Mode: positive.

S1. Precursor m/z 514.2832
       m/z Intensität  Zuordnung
  208.0644         24 C7H14NO4S+
  209.1340         19
  227.1416         41
  253.1587         25 C18H21O+
  317.2256         31  C24H29+
  335.2365        100 C24H31O+
  336.2406         30
  353.2484         52 C24H33O2+
  460.2516         31 C26H38NO4S+ (loss of 3 H2O)
  478.2652         20
-> Tentatively 7-oxo-taurodeoxycholate, CC(CCC(=O)NCCS(=O)(=O)O)C1CCC2C3C(=O)CC4CC(O)CCC4(C)C3CC(O)C12C (C26H43NO7S, [M+H]+). RT 238 s.
Candidates for C26H43NO7S [M+H]+, with the chance of each: 70% 7-oxo-taurodeoxycholate, CC(CCC(=O)NCCS(=O)(=O)O)C1CCC2C3C(=O)CC4CC(O)CCC4(C)C3CC(O)C12C | 30% none of these

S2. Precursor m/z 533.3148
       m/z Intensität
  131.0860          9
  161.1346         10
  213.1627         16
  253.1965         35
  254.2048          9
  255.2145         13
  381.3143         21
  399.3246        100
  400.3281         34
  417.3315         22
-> Ion formula C27H49O8S+; adduct and structure open. Some main peaks are unassigned, so the spectrum may be mixed. RT 281 s.

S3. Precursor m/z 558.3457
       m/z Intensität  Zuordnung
  126.0219         29 C2H8NO3S+
  213.1632         34  C16H21+
  250.1098        100 C10H20NO4S+
  253.1955         44  C19H25+
  255.2109         37  C19H27+
  379.2993         34 C27H39O+
  475.3394         20
  476.3426         20
  504.3144         50 C29H46NO4S+ (loss of 3 H2O)
  505.3175         21
-> [M+H]+ of C29H51NO7S; a weak lead is CC(CCCC(C)C1CCC2C3C(O)CC4CC(O)CCC4(C)C3CC(O)C12C)C(=O)NCCS(=O)(=O)O or something close to it. RT 282 s.
Candidates for C29H51NO7S [M+H]+, with the chance of each: 27% CC(CCCC(C)C1CCC2C3C(O)CC4CC(O)CCC4(C)C3CC(O)C12C)C(=O)NCCS(=O)(=O)O | 6% CC(CCCC(C)C1C(O)CC2C3C(O)CC4CC(O)CCC4(C)C3CCC21C)C(=O)NCCS(=O)(=O)O (in silico) | 5% CC(CCCC(C)C1CCC2C3C(O)CC4CC(O)CC(O)C4(C)C3CCC12C)C(=O)NCCS(=O)(=O)O | 62% none of these

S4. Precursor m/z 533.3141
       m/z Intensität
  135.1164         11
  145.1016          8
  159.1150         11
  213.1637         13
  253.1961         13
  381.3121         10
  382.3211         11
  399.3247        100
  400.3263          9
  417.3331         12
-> Ion formula C27H49O8S+; adduct and structure open. Some main peaks are unassigned, so the spectrum may be mixed. RT 282 s.

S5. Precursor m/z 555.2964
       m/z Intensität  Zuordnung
  159.1152         27
  213.1640         30  C16H21+
  250.1108         37
  253.1950         29  C19H25+
  267.2102         29  C20H27+
  377.2818         31
  457.3268         54
  475.3420        100
  502.2962         40 C26H46O7S+•
  504.3123         40
-> C27H48NaO8S+; most likely C27H48O8S as [M+Na]+. No structure assigned. Class: Steroids and steroid derivatives. RT 282 s.

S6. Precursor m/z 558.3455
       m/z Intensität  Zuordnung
  126.0234         18
  145.1030         17
  213.1650         30
  241.1954         18  C18H25+
  250.1108         42 C10H20NO4S+
  253.1945         24  C19H25+
  255.2090         25
  379.2998         43 C27H39O+
  504.3158        100 C29H46NO4S+ (loss of 3 H2O)
  505.3154         29
-> [M+H]+ of C29H51NO7S; a weak lead is CC(CCCC(C)C1CCC2C3C(O)CC4CC(O)CCC4(C)C3CC(O)C12C)C(=O)NCCS(=O)(=O)O or something close to it. Class: Steroids and steroid derivatives. This scan alone may not settle the call. RT 285 s.
Candidates for C29H51NO7S [M+H]+, with the chance of each: 6% CC(CCC(O)C(C)C1CCC2C3CCC4CC(O)CCC4(C)C3CC(O)C12C)C(=O)NCCS(=O)(=O)O (in silico) | 4% CC(CCC(O)C(C)C1CCC2C3C(O)CC4CC(O)CCC4(C)C3CCC12C)C(=O)NCCS(=O)(=O)O (in silico) | 3% CC(CCCC(C)C1CCC2C3C(O)CC4CC(O)CCC4(C)C3CC(O)C12C)C(=O)NCCS(=O)(=O)O | 87% none of these

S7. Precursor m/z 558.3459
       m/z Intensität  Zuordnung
  126.0220         16 C2H8NO3S+
  145.1011         18  C11H13+
  159.1167         13  C12H15+
  199.1480         17  C15H19+
  227.1798         15  C17H23+
  250.1117         15 C10H20NO4S+
  253.1971         18
  379.2983         41 C27H39O+
  504.3131        100 C29H46NO4S+ (loss of 3 H2O)
  505.3167         35
-> [M+H]+ of C29H51NO7S; a weak lead is CC(CCCC(C)C1CCC2C3C(O)CC4CC(O)CCC4(C)C3CC(O)C12C)C(=O)NCCS(=O)(=O)O or something close to it. Class: Steroids and steroid derivatives. RT 289 s.
Candidates for C29H51NO7S [M+H]+, with the chance of each: 27% CC(CCCC(C)C1CCC2C3C(O)CC4CC(O)CCC4(C)C3CC(O)C12C)C(=O)NCCS(=O)(=O)O | 6% CC(CCCC(C)C1C(O)CC2C3C(O)CC4CC(O)CCC4(C)C3CCC21C)C(=O)NCCS(=O)(=O)O (in silico) | 5% CC(CCCC(C)C1CCC2C3C(O)CC4CC(O)CC(O)C4(C)C3CCC12C)C(=O)NCCS(=O)(=O)O | 62% none of these

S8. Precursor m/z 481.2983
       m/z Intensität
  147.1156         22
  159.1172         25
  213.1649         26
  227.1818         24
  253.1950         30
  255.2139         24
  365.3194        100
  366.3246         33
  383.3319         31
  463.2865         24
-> C27H45O5S+; most likely C27H48O7S as [M+H-2H2O]+. No structure assigned. RT 314 s.

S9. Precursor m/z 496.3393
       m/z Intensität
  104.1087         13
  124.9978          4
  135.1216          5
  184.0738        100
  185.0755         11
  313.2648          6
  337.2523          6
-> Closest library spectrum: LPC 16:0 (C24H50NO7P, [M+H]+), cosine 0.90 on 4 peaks; too weak to name it. RT 319 s.

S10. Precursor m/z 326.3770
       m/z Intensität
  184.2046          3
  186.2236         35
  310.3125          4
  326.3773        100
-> Ion formula C22H48N+; adduct and structure open. This scan alone may not settle the call. RT 396 s.

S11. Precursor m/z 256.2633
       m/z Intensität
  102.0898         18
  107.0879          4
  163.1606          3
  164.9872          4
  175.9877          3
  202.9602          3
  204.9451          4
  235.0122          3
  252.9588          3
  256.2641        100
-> Ion formula probably C16H34NO+. This scan alone may not settle the call. RT 423 s.

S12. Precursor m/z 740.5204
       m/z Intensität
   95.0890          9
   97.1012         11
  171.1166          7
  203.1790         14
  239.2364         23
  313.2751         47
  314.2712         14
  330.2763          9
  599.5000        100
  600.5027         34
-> Ion formula C41H75NO8P+; adduct and structure open. RT 437 s.

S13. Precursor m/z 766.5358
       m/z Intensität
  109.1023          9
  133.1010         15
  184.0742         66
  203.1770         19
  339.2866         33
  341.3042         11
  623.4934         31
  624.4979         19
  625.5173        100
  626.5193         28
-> Ion formula probably C43H77NO8P+. RT 462 s.

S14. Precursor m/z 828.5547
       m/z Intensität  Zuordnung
  125.0030          3
  146.9809         18 C2H5NaO4P+
  184.0734        100
  185.0738          7
  186.0771          3
  645.4937         25
  646.4876         11
  769.4763         11 C43H71NaO8P+ (loss of C3H9N)
  770.4803          5
  828.5509         14 precursor
-> Ion formula probably C46H80NNaO8P+. RT 474 s.

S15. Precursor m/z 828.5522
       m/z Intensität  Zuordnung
  146.9815         11 C2H5NaO4P+
  184.0740        100
  185.0766          5
  381.2937          4
  385.2335          5
  645.4933         18
  646.4885          6
  647.4983          5
  769.4751         11 C43H71NaO8P+ (loss of C3H9N)
  828.5554          6 precursor
-> Ion formula probably C46H80NNaO8P+. RT 476 s.

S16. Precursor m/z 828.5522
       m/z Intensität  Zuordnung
  146.9826         34 C2H5NaO4P+
  184.0735        100
  623.5004         12
  624.5012          5
  645.4836         53
  646.4874         21
  647.4958          8
  769.4794         29 C43H71NaO8P+ (loss of C3H9N)
  770.4879          9
  828.5502         28 precursor
-> Ion formula probably C46H80NNaO8P+. Class: Glycerophospholipids. RT 479 s.

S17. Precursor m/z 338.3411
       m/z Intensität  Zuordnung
  256.2638        100 C16H34NO+ (loss of C6H10)
  257.2670         17
  338.3433         13 precursor
-> C22H44NO+; most likely C22H43NO as [M+H]+. No structure assigned. This scan alone may not settle the call. RT 484 s.

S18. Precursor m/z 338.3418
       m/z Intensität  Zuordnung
  102.0891          9
  134.0959         19
  184.0781         11
  214.8758          8
  256.2642        100 C16H34NO+ (loss of C6H10)
  257.2640         18
  267.2040         10
  308.8945          7
  336.1998          7
  338.3397         15 precursor
-> Ion formula probably C22H44NO+. RT 485 s.
Candidates for C22H43NO [M+H]+, with the chance of each: 13% N-cyclohexylhexadecanamide, CCCCCCCCCCCCCCCC(=O)NC1CCCCC1 | 87% none of these

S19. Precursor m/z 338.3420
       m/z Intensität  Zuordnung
   95.0861         51   C7H11+
   97.1016         50   C7H13+
  100.0765         45 C5H10NO+
  107.0865         47
  114.0914         45 C6H12NO+
  121.1014         63   C9H13+
  135.1175         87  C10H15+
  149.1322         57  C11H17+
  303.3051         46 C22H39+ (loss of H2O + NH3)
  338.3419        100 precursor
-> Tentatively the lipid FA 22:1 amide (C22H43NO, [M+H]+). RT 494 s.

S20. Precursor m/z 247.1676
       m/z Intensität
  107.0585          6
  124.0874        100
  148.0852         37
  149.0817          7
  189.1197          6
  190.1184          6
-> The ion at 124.0874 would be the monomer if this is a proton-bound dimer. Fragments with one fitting formula: 149.0817 C7H9N4+, 124.0874 C6H10N3+. RT 500 s.

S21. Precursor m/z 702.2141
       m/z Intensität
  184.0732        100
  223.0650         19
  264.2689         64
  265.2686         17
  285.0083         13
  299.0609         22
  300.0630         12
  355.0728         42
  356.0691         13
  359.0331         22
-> Reads as siloxane background ion. This scan alone may not settle the call. RT 512 s.

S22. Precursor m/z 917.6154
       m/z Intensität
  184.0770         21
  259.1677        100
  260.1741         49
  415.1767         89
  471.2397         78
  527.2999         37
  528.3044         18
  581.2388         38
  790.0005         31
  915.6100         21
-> Ion formula probably C56H85O10+. This scan alone may not settle the call. RT 517 s.

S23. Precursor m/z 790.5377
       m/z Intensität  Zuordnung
  120.9686         11 C2H2O4P+
  164.0083         21
  184.0728        100 C5H15NO4P+
  185.0758         12
  341.3044         12 C21H41O3+
  649.5150         31
  650.5215         20
  651.5305         20
  747.4948          9 C43H72O8P+ (loss of C2H5N)
  790.5403         16 precursor
-> Ion formula probably C45H77NO8P+. RT 519 s.

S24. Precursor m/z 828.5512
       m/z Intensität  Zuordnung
  146.9830         57
  184.0727        100
  623.5026         16
  645.4839         53
  646.4843         26
  647.5026         48
  648.5068         22
  769.4833         36
  771.4944         24 C43H73NaO8P+ (loss of C3H7N)
  828.5505         30 precursor
-> Ion formula probably C46H80NNaO8P+. RT 519 s.

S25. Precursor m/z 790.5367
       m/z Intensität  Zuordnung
  120.9658         10
  164.0081         32
  184.0739        100 C5H15NO4P+
  185.0758          8
  649.5188         35 C43H69O4+
  650.5219         14
  651.5317         15
  747.4916         11
  748.4987          8
  790.5374         10 precursor
-> Ion formula probably C45H77NO8P+. Class: Glycerophospholipids. RT 520 s.

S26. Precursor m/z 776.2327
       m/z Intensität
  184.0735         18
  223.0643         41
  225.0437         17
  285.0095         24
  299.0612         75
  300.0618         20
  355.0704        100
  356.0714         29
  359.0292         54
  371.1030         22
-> Reads as siloxane background ion. RT 534 s.

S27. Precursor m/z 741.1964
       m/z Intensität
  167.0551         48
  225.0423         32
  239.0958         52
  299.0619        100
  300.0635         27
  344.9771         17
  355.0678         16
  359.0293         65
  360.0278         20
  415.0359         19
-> Reads as siloxane background ion. RT 535 s.

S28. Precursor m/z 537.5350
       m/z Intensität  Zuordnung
  135.1150          4
  213.1257          5
  281.2969         25
  282.2783        100 C18H36NO+
  283.2771         14
  284.2980          5
  299.3051         12 C18H39N2O+
-> C34H69N2O2+; most likely C34H68N2O2 as [M+H]+. No structure assigned. This scan alone may not settle the call. RT 538 s.
Candidates for C34H68N2O2 [M+H]+, with the chance of each: 41% N-[2-(hexadecanoylamino)ethyl]hexadecanamide, CCCCCCCCCCCCCCCC(=O)NCCNC(=O)CCCCCCCCCCCCCCC | 4% 2-hexyl-N-[2-(2-hexyldecanoylamino)ethyl]decanamide, CCCCCCCCC(CCCCCC)C(=O)NCCNC(=O)C(CCCCCC)CCCCCCCC | 55% none of these

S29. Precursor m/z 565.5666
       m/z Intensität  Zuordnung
  177.1135          7
  281.2936          9
  282.2793         72 C18H36NO+
  283.2824         27
  299.3025         22
  309.3251         19
  310.3109        100 C20H40NO+
  311.3173         21
  327.3392         20
  563.4590          8
-> Ion formula probably C36H73N2O2+. This spectrum alone may not be enough to confirm it. RT 543 s.
Candidates for C36H72N2O2 [M+H]+, with the chance of each: 11% N-[2-(hexadecanoylamino)ethyl]octadecanamide, CCCCCCCCCCCCCCCCCC(=O)NCCNC(=O)CCCCCCCCCCCCCCC | 5% CCCCCCCCCCCCCCCC(=O)NCCN(CC)C(=O)CCCCCCCCCCCCCCC (in silico) | 84% none of these

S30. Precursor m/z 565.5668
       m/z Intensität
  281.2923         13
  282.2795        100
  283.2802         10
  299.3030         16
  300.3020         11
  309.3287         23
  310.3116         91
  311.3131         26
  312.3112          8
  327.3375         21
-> Ion formula probably C36H73N2O2+. This spectrum alone may not be enough to confirm it. RT 548 s.

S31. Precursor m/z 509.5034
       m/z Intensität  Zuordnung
  226.2172         16 C14H28NO+
  253.2621         14
  254.2486        100 C16H32NO+
  255.2488          7
  271.2718         10
  281.2971         12
  282.2794         68 C18H36NO+
  283.2809         18
  299.3035          8
  310.3103         13 C20H40NO+
-> [M+H]+ of C32H64N2O2; a weak lead is N-[2-(tetradecanoylamino)ethyl]hexadecanamide, CCCCCCCCCCCCCCCC(=O)NCCNC(=O)CCCCCCCCCCCCC or something close to it. Class: Fatty Acyls. RT 554 s.
Candidates for C32H64N2O2 [M+H]+, with the chance of each: 50% N-[2-(tetradecanoylamino)ethyl]hexadecanamide, CCCCCCCCCCCCCCCC(=O)NCCNC(=O)CCCCCCCCCCCCC | 50% none of these

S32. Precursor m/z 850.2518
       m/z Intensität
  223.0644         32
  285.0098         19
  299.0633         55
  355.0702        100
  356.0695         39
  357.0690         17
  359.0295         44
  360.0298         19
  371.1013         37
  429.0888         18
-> Reads as siloxane background ion. RT 557 s.

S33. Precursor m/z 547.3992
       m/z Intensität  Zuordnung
  163.1576          5
  193.0125         78  C9H5O5+
  194.0180          8
  195.1250          6
  211.0211         13
  305.1393        100 C17H21O5+
  306.1415         10
  323.1529         13
  324.1484          8
  545.4060          6
-> C33H55O6+; most likely C33H54O6 as [M+H]+. No structure assigned. This scan alone may not settle the call. RT 563 s.
Candidates for C33H54O6 [M+H]+, with the chance of each: 27% Tris(2-ethylhexyl)trimellitate, CCCCC(CC)COC(=O)c1ccc(C(=O)OCC(CC)CCCC)c(C(=O)OCC(CC)CCCC)c1 | 22% trioctyl benzene-1,2,4-tricarboxylate, CCCCCCCCOC(=O)c1ccc(C(=O)OCCCCCCCC)c(C(=O)OCCCCCCCC)c1 | 51% none of these

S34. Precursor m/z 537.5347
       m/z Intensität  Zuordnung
  175.0121          5
  254.2551          4
  279.2749          5
  280.2607         12
  281.2932         10
  282.2801        100 C18H36NO+
  283.2817         16
  299.3069         14
  311.3008          3
-> C34H69N2O2+; most likely C34H68N2O2 as [M+H]+. No structure assigned. This scan alone may not settle the call. RT 577 s.
Candidates for C34H68N2O2 [M+H]+, with the chance of each: 36% N-[2-(hexadecanoylamino)ethyl]hexadecanamide, CCCCCCCCCCCCCCCC(=O)NCCNC(=O)CCCCCCCCCCCCCCC | 64% none of these

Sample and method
Species named by the depositors: Chordata
Mass spectrometer: maXis
Extract: methanol (100%)
Material: feces (bile acid extract)
Health: no disease reported
Method: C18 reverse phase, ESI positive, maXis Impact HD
Animal group: birds
Data set: TEST Bile Acids
Accession: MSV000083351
